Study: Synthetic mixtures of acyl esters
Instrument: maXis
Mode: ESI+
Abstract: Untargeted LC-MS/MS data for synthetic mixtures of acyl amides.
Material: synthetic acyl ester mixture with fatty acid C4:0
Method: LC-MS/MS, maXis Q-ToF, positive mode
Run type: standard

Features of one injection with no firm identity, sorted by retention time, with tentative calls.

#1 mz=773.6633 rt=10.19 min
1) (773.6615 1.000) precursor
2) (771.6410 0.049)
3) (463.3756 0.045)
4) (477.3919 0.021)
5) (195.0986 0.018) C9H16NaO3+
6) (235.0892 0.016)
7) (333.2752 0.015) C20H38NaO2+
8) (334.2756 0.014)
9) (464.3802 0.013)
Assignment: Best ion formula, uncertain: C47H90NaO6+.

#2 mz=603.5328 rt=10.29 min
1) (603.5330 1.000) precursor
2) (347.2908 0.141) C21H40NaO2+
3) (601.4739 0.069)
Assignment: Likely formula C37H72O4 ([M+Na]+, ion C37H72NaO4+). Another ion of the same compound would help confirm this.

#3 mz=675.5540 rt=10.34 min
1) (675.5535 1.000) precursor
2) (449.3612 0.035)
3) (450.3630 0.022)
4) (249.1810 0.014) C14H26NaO2+
5) (463.3685 0.009)
6) (673.4969 0.009)
7) (265.1408 0.007) C13H22NaO4+
Assignment: Best ion formula, uncertain: C40H76NaO6+. This scan alone may not settle the call.

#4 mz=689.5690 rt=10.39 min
1) (689.5698 1.000) precursor
2) (601.5145 0.091) C37H70NaO4+ loss of C4H8O2
3) (365.2672 0.049)
4) (379.2846 0.046) C23H39O4+
5) (602.5256 0.041)
6) (380.2830 0.030)
7) (687.5582 0.023)
8) (253.1394 0.019) C12H22NaO4+
9) (366.2720 0.018)
Assignment: Best ion formula, uncertain: C41H78NaO6+.

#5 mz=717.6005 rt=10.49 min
1) (717.6001 1.000) precursor
2) (629.5454 0.134) C39H74NaO4+ loss of C4H8O2
3) (393.3027 0.107)
4) (630.5530 0.083)
5) (195.0985 0.039) C9H16NaO3+
6) (379.2884 0.037)
7) (394.3008 0.037)
8) (237.1006 0.026)
Assignment: Best ion formula, uncertain: C43H82NaO6+.

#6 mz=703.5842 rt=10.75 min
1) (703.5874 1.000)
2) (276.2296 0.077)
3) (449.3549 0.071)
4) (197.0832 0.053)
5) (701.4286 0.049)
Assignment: Ion formula C42H80NaO6+; adduct and structure open. This scan alone may not settle the call.

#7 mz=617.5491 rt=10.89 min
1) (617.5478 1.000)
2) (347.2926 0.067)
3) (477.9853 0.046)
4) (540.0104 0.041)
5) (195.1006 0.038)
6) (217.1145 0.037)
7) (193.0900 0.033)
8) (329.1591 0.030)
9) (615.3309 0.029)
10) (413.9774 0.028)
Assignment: Best ion formula, uncertain: C38H74NaO4+. This scan alone may not settle the call.

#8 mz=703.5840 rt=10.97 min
1) (703.5842 1.000) precursor
2) (449.3582 0.086) C26H50NaO4+
3) (450.3641 0.022)
4) (601.5145 0.011) C37H70NaO4+ loss of C5H10O2
5) (393.3030 0.007)
6) (602.5174 0.007)
7) (253.1105 0.006)
8) (701.5559 0.006)
9) (451.3659 0.006)
10) (333.2159 0.005)
11) (379.2932 0.005)
Assignment: Likely formula C42H80O6 ([M+Na]+, ion C42H80NaO6+). Class: Glycerolipids. This scan alone may not settle the call.

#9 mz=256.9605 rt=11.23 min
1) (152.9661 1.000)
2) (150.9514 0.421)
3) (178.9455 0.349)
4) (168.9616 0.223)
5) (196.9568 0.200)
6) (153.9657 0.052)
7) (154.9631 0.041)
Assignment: Reads as inorganic or metal-containing ion.

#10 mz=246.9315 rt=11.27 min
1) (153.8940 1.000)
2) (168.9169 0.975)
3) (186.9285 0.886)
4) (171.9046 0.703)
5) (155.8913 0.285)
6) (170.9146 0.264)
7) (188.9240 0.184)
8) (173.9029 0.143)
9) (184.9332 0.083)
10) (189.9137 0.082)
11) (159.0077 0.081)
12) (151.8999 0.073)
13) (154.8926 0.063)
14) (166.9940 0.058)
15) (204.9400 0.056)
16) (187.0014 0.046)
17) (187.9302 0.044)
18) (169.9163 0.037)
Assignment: Reads as inorganic or metal-containing ion.

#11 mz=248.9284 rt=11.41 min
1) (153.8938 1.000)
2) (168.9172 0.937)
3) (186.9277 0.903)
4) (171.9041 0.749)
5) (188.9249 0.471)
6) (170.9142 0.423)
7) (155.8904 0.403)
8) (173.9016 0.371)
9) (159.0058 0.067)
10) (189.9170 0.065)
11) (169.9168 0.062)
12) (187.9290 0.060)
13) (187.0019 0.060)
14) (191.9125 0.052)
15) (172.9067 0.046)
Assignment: Reads as inorganic or metal-containing ion.

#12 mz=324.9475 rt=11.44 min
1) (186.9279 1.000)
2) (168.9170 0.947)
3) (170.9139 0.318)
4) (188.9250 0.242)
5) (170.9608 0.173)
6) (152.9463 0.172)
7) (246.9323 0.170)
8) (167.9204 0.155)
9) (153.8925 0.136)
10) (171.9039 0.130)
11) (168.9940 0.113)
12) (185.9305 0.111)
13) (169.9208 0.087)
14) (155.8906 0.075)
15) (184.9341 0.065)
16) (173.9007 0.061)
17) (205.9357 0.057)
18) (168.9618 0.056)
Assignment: Reads as inorganic or metal-containing ion.

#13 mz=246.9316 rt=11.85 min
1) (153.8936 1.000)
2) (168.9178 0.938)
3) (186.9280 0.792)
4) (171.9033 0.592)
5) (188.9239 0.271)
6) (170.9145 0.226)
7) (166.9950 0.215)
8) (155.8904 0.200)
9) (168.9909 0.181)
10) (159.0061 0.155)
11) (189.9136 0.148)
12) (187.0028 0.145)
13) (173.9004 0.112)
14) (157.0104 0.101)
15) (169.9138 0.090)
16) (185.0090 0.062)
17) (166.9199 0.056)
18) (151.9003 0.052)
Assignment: Reads as inorganic or metal-containing ion.
